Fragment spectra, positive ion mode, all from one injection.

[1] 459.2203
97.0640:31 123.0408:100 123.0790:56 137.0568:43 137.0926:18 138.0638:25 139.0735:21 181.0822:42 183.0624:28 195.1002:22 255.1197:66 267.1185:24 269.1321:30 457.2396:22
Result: No formula scored well. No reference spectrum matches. RT 9.5 min.

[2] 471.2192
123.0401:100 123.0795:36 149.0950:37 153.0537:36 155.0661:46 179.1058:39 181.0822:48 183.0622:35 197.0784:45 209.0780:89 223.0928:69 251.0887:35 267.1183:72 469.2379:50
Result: No formula scored well. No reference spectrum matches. RT 9.2 min.

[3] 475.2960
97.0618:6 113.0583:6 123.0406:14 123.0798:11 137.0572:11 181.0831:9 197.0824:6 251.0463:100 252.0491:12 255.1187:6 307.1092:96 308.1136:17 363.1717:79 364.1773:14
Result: Tentatively bis(2,4-ditert-butylphenyl) hydrogen phosphate, CC(C)(C)c1ccc(OP(=O)(O)Oc2ccc(C(C)(C)C)cc2C(C)(C)C)c(C(C)(C)C)c1 (C28H43O4P, [M+H]+). RT 8.3 min.
Annotated peaks: m/z 363.1717 C20H28O4P+; m/z 307.1092 C16H20O4P+
Structure candidates for C28H43O4P [M+H]+, most likely first: bis(2,4-ditert-butylphenyl) hydrogen phosphate, CC(C)(C)c1ccc(OP(=O)(O)Oc2ccc(C(C)(C)C)cc2C(C)(C)C)c(C(C)(C)C)c1, p=0.68; none of these, p=0.32

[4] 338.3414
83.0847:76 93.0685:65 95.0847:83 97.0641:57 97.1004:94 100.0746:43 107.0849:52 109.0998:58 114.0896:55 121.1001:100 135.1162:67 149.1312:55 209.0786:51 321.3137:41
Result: Likely formula C22H43NO ([M+H]+, ion C22H44NO+). RT 9.7 min.
Annotated peaks: m/z 321.3137 C22H41O+ (loss of NH3); m/z 149.1312 C11H17+; m/z 135.1162 C10H15+; m/z 109.0998 C8H13+; m/z 107.0849 C8H11+; m/z 100.0746 C5H10NO+; m/z 97.1004 C7H13+; m/z 97.0641 C6H9O+; m/z 95.0847 C7H11+; m/z 93.0685 C7H9+; m/z 83.0847 C6H11+

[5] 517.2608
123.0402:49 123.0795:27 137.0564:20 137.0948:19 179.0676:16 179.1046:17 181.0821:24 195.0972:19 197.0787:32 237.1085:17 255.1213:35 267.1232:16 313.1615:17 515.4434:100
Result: No formula scored well. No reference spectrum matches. RT 9.8 min.

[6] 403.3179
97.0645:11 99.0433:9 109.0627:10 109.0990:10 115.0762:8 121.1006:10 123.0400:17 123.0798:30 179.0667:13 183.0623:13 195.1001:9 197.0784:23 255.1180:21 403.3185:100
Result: Fragments with one fitting formula: 97.0645 C6H9O+. No formula scored well. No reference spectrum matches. RT 8.6 min.

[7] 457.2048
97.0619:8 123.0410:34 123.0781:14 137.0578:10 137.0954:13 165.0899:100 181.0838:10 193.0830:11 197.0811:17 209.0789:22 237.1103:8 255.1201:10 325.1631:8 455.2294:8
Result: Tentative composition C20H34NaO10+. This spectrum alone may not be enough to confirm it. RT 7.6 min.
Annotated peaks: m/z 325.1631 C17H25O6+; m/z 193.0830 C9H14NaO3+; m/z 165.0899 C10H13O2+; m/z 137.0954 C9H13O+; m/z 97.0619 C4H10NaO+

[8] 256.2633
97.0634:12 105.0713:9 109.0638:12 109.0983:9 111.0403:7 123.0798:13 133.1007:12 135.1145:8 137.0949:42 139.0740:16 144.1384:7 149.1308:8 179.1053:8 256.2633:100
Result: Tentative composition C16H34NO+. This scan alone may not settle the call. RT 8.3 min.

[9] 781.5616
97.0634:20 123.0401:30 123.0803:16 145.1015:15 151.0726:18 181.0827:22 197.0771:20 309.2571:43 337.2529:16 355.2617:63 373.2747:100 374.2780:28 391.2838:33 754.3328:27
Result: Ion formula C48H77O8+; adduct and structure open. RT 6.2 min.

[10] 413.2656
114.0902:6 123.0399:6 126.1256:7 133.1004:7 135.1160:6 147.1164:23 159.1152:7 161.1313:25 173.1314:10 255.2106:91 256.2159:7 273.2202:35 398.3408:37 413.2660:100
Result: Tentative composition C24H38NaO4+. This scan alone may not settle the call. RT 6.2 min.
Annotated peaks: m/z 413.2660 C24H38NaO4+ (precursor); m/z 273.2202 C19H29O+; m/z 255.2106 C19H27+; m/z 173.1314 C13H17+; m/z 161.1313 C12H17+; m/z 159.1152 C12H15+; m/z 147.1164 C11H15+; m/z 135.1160 C10H15+; m/z 133.1004 C10H13+
Structure candidates for C24H38O4 [M+Na]+, most likely first: Apocholic acid, CC(CCC(=O)O)C1CCC2=C3CCC4CC(O)CCC4(C)C3CC(O)C21C, p=0.19; 3beta,7alpha-Dihydroxychol-4-en-24-oic Acid, CC(CCC(=O)O)C1CCC2C3C(O)CC4=CC(O)CCC4(C)C3CCC12C, p=0.03; 3alpha,7beta-Dihydroxy-5beta-chol-22-en-24-oic Acid, CC(C=CC(=O)O)C1CCC2C3C(O)CC4CC(O)CCC4(C)C3CCC12C, p=0.03; none of these, p=0.75

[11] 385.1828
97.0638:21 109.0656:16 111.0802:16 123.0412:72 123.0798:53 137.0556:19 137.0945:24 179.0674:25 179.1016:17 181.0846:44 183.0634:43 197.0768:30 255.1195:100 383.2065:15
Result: Fragments with one fitting formula: 111.0802 C7H11O+. No formula scored well. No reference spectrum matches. RT 9.8 min.

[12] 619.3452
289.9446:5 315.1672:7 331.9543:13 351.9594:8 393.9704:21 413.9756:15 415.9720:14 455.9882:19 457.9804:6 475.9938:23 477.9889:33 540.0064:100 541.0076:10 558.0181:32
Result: Tentative composition C33H48N4NaO6+. This scan alone may not settle the call. Some main peaks are unassigned, so the spectrum may be mixed. RT 5.9 min.

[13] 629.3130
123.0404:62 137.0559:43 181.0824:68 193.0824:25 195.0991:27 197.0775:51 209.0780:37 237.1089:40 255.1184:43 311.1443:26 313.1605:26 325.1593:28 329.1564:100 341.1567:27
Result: Ranked ion formulas (unconfirmed): C29H50NaO13+ 0.15. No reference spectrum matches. RT 9.6 min.

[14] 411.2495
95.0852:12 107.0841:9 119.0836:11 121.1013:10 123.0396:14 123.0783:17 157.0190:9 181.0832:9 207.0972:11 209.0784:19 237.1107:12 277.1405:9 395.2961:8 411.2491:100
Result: Tentative composition C24H36NaO4+. RT 6.2 min.
Annotated peaks: m/z 411.2491 C24H36NaO4+ (precursor); m/z 207.0972 C10H16NaO3+; m/z 107.0841 C8H11+; m/z 95.0852 C7H11+

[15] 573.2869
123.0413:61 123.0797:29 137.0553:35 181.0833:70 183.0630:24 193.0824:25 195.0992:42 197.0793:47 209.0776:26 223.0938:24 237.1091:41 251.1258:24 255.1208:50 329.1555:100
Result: Ranked ion formulas (unconfirmed): C26H46NaO12+ 0.10. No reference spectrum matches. RT 9.5 min.

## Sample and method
Organism listed for the study: Homo sapiens
MS platform: maXis
Study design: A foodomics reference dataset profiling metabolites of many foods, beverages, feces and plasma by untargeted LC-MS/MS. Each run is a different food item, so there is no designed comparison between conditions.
Extract: ethanol
Method: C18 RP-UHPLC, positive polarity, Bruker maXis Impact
Project: CIAO C18-LC-MS/MS Positive Polarity
Keywords: fecal, plasma, food
